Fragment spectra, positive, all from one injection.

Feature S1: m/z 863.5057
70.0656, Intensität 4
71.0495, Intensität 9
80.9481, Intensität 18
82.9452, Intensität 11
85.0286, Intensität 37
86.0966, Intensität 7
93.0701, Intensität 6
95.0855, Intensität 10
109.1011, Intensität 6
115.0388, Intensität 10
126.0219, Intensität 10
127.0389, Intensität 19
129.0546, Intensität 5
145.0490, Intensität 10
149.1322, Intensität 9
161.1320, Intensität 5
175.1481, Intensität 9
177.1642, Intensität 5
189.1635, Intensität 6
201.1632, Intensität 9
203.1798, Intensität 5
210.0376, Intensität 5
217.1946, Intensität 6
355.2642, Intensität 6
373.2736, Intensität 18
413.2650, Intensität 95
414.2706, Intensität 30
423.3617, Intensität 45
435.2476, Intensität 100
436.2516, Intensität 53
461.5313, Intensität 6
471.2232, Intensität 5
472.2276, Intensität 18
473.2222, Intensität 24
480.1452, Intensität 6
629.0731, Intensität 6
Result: Low-mass fragments fit 161.1320 C12H17+, 149.1322 C11H17+, 115.0388 C5H7O3+, 109.1011 C8H13+, 95.0855 C7H11+, 93.0701 C7H9+, 86.0966 C5H12N+, 85.0286 C4H5O2+, 71.0495 C4H7O+. Observed at 4.7 min.

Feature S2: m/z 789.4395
86.0966, Intensität 5
137.0210, Intensität 14 [C5H6NaO3+]
163.0001, Intensität 12 [C6H4NaO4+]
181.0109, Intensität 13 [C6H6NaO5+]
239.0526, Intensität 36 [C9H12NaO6+]
313.0528, Intensität 36 [C11H14NaO9+]
331.0630, Intensität 100 [C11H16NaO10+]
332.0673, Intensität 5
481.3663, Intensität 9
789.4373, Intensität 34 [C41H66NaO13+ precursor]
Result: Likely formula C41H66O13 ([M+Na]+, ion C41H66NaO13+). Observed at 4.5 min.

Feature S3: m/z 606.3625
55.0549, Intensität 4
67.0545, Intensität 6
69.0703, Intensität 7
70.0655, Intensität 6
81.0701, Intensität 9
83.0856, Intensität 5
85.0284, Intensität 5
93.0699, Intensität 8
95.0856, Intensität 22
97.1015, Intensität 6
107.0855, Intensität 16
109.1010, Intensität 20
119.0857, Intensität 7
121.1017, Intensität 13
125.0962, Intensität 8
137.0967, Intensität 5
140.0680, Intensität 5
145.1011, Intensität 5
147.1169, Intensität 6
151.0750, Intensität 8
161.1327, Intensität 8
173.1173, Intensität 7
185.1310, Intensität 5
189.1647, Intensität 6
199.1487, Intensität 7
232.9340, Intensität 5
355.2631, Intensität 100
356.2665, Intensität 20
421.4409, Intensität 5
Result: Low-mass fragments fit 161.1327 C12H17+, 147.1169 C11H15+, 145.1011 C11H13+, 137.0967 C9H13O+, 121.1017 C9H13+, 119.0857 C9H11+, 109.1010 C8H13+, 107.0855 C8H11+, 97.1015 C7H13+, 95.0856 C7H11+, 93.0699 C7H9+, 85.0284 C4H5O2+, 83.0856 C6H11+, 81.0701 C6H9+, 70.0655 C4H8N+, 69.0703 C5H9+, 67.0545 C5H7+. Tentative formulas, best first: C33H52NO9+ (score 0.49, explains 93%). Observed at 5.1 min.

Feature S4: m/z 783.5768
81.0700, Intensität 6 [C6H9+]
95.0855, Intensität 5 [C7H11+]
107.0855, Intensität 4 [C8H11+]
109.1012, Intensität 4 [C8H13+]
121.1010, Intensität 5 [C9H13+]
135.1167, Intensität 7 [C10H15+]
147.1167, Intensität 6 [C11H15+]
149.1325, Intensität 6 [C11H17+]
161.1326, Intensität 6 [C12H17+]
175.1480, Intensität 6 [C13H19+]
189.1636, Intensität 4 [C14H21+]
195.1378, Intensität 5 [C12H19O2+]
215.1795, Intensität 9 [C16H23+]
221.1536, Intensität 6 [C14H21O2+]
243.2102, Intensität 5 [C18H27+]
247.1689, Intensität 6 [C16H23O2+]
275.2002, Intensität 4 [C18H27O2+]
321.2570, Intensität 6 [C24H33+]
337.2520, Intensität 15 [C24H33O+]
338.2554, Intensität 6
339.2681, Intensität 14 [C24H35O+]
355.2632, Intensität 36 [C24H35O2+]
356.2665, Intensität 14
357.2788, Intensität 100 [C24H37O2+]
358.2822, Intensität 21
373.2739, Intensität 15 [C24H37O3+]
374.2766, Intensität 6
Result: Tentatively CC(CCC(=O)O)C1CCC2C3C(O)CC4CC(OC(=O)CCC(C)C5CCC6C7C(O)CC8CC(O)CCC8(C)C7CC(O)C56C)CCC4(C)C3CCC12C or a related isomer (C48H78O8, [M+H]+). Observed at 5.0 min.
Ranked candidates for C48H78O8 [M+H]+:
- 0.38 CC(CCC(=O)O)C1CCC2C3C(O)CC4CC(OC(=O)CCC(C)C5CCC6C7C(O)CC8CC(O)CCC8(C)C7CC(O)C56C)CCC4(C)C3CCC12C
- 0.10 CC(CCC(=O)OC1CCC2(C)C(C1)CC(O)C1C2CC(O)C2(C)C(C(C)CCC(=O)O)CCC12)C1CCC2C3CCC4CC(O)CCC4(C)C3CC(O)C12C
- 0.07 CC(CCC(=O)OC1CCC2(C)C(C1)CC(O)C1C2CC(O)C2(C)C(C(C)CCC(=O)O)CCC12)C1CCC2C3C(O)CC4CC(O)CCC4(C)C3CCC12C
- 0.45 other

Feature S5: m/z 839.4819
61.0289, Intensität 25 [C2H5O2+]
81.0702, Intensität 16 [C6H9+]
85.0285, Intensität 50 [C4H5O2+]
95.0856, Intensität 41 [C7H11+]
97.0286, Intensität 22 [C5H5O2+]
107.0855, Intensität 22 [C8H11+]
109.1012, Intensität 51 [C8H13+]
113.0231, Intensität 13 [C5H5O3+]
119.0856, Intensität 17 [C9H11+]
121.1011, Intensität 24 [C9H13+]
123.1168, Intensität 14 [C9H15+]
127.0393, Intensität 20 [C6H7O3+]
133.1015, Intensität 18 [C10H13+]
135.1166, Intensität 26 [C10H15+]
141.0181, Intensität 100 [C6H5O4+]
147.1173, Intensität 22 [C11H15+]
149.1325, Intensität 19 [C11H17+]
159.0289, Intensität 47 [C6H7O5+]
161.1326, Intensität 24 [C12H17+]
163.1478, Intensität 18 [C12H19+]
173.0445, Intensität 25 [C7H9O5+]
175.1479, Intensität 20 [C13H19+]
177.1638, Intensität 24 [C13H21+]
189.1640, Intensität 24 [C14H21+]
201.1638, Intensität 18 [C15H21+]
203.1794, Intensität 42 [C15H23+]
215.1796, Intensität 15 [C16H23+]
217.1950, Intensität 24 [C16H25+]
219.0502, Intensität 74 [C8H11O7+]
219.1742, Intensität 12 [C15H23O+]
229.1956, Intensität 17 [C17H25+]
353.1997, Intensität 26
423.3613, Intensität 37 [C30H47O+]
424.3641, Intensität 15
441.3729, Intensität 13 [C30H49O2+]
659.4193, Intensität 24
Result: Likely formula C44H70O15 ([M+H]+, ion C44H71O15+). A better scan would help confirm this. Observed at 4.7 min.

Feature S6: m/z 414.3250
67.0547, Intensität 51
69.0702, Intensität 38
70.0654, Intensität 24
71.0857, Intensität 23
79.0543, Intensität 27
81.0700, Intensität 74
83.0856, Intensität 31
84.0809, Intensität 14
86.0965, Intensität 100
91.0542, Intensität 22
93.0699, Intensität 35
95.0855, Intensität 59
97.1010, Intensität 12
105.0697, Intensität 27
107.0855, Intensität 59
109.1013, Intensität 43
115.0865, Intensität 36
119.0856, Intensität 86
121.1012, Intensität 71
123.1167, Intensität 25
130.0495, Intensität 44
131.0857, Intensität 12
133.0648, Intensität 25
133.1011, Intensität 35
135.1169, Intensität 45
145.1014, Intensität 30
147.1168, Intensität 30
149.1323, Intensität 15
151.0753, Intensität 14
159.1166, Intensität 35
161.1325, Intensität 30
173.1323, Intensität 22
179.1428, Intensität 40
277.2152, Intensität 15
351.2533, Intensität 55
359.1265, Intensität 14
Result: Low-mass fragments fit 173.1323 C13H17+, 161.1325 C12H17+, 159.1166 C12H15+, 149.1323 C11H17+, 147.1168 C11H15+, 145.1014 C11H13+, 135.1169 C10H15+, 133.1011 C10H13+, 131.0857 C10H11+, 130.0495 C5H8NO3+, 123.1167 C9H15+, 121.1012 C9H13+, 119.0856 C9H11+, 115.0865 C5H11N2O+, 109.1013 C8H13+, 107.0855 C8H11+, 105.0697 C8H9+, 97.1010 C7H13+, 95.0855 C7H11+, 93.0699 C7H9+, 91.0542 C7H7+, 86.0965 C5H12N+, 84.0809 C5H10N+, 83.0856 C6H11+, 81.0700 C6H9+, 79.0543 C6H7+, 71.0857 C5H11+, 70.0654 C4H8N+, 69.0702 C5H9+, 67.0547 C5H7+. Observed at 5.1 min.

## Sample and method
Species: Mus musculus
Mass spectrometer: Q Exactive
Preparation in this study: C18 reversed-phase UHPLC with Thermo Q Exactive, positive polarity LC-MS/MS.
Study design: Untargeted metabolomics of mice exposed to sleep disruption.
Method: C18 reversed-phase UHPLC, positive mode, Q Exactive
Strain: C57BL/6N
Treatment: sleep disruption (group not specified)
Project: ONR MouseStudy
